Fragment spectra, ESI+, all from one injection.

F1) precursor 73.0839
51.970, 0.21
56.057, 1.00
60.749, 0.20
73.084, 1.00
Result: Ion formula C4H10N+; adduct and structure open. What was isolated is the M+1 isotope of that ion. Retention time: 1097 s. Energy setting: 50.

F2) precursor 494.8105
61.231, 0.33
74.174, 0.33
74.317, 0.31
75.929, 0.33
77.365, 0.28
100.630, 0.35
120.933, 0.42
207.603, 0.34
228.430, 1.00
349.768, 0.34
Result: Reads as inorganic or metal-containing ion. A better scan would help confirm this. Retention time: 1098 s. Energy setting: 50.

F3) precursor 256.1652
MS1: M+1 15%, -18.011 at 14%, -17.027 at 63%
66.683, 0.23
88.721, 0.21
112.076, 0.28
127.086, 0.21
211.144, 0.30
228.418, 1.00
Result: Best ion formula, uncertain: C12H22N3O3+. Much of the strong signal is not assigned to this ion. Retention time: 1098 s. Energy setting: 50.

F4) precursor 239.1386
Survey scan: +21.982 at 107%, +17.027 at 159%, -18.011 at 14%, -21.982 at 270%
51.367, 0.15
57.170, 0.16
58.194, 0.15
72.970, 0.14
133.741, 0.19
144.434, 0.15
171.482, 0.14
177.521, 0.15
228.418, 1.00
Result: Ion formula C12H19N2O3+; adduct and structure open. A better scan would help confirm this. Much of the strong signal is not assigned to this ion. Retention time: 1098 s. Energy setting: 50.

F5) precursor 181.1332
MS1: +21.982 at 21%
67.884, 0.37
70.065, 1.00 "C4H8N+"
117.114, 0.31
153.139, 0.69 "C9H17N2+"
Result: C10H17N2O+; most likely C10H16N2O as [M+H]+. No structure assigned. Retention time: 1098 s. Energy setting: 50.
Structure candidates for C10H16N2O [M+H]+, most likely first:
  Smipine, O=CN1CCCCC1C1=NCCC1: 21%
  2-(3,4-dihydro-2H-pyrrol-4-yl)piperidine-1-carbaldehyde, O=CN1CCCCC1C1C=NCC1: 7%
  none of these: 72%

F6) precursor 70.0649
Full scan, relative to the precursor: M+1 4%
43.054, 0.01 "C3H7+"
68.050, 0.01
70.065, 1.00 "C4H8N+ (precursor)"
Result: Ion formula C4H8N+; adduct and structure open. Retention time: 1099 s. Energy setting: 50.

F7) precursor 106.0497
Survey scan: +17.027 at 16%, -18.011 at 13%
42.034, 0.15 "C2H4N+"
59.987, 0.13
60.044, 1.00 "C2H6NO+"
79.966, 0.11
88.039, 0.14 "C3H6NO2+"
Result: [M+H]+ of C3H7NO3, probably SERINE, NC(CO)C(=O)O. Class: Carboxylic acids and derivatives. Retention time: 1099 s. Energy setting: 50.
Structure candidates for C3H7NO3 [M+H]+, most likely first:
  SERINE, NC(CO)C(=O)O: 72%
  none of these: 28%

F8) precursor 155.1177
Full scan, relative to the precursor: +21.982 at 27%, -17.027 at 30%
84.081, 0.84 "C5H10N+"
86.096, 1.00 "C5H12N+"
90.077, 0.58
95.964, 0.43
131.953, 0.49
Result: C8H15N2O+; most likely C8H14N2O as [M+H]+. No structure assigned. Retention time: 1099 s. Energy setting: 50.

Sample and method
MS platform: Thermo Orbitrap Exploris 240
Run type: pooled QC
Sample: material: Bacterial cells
Project: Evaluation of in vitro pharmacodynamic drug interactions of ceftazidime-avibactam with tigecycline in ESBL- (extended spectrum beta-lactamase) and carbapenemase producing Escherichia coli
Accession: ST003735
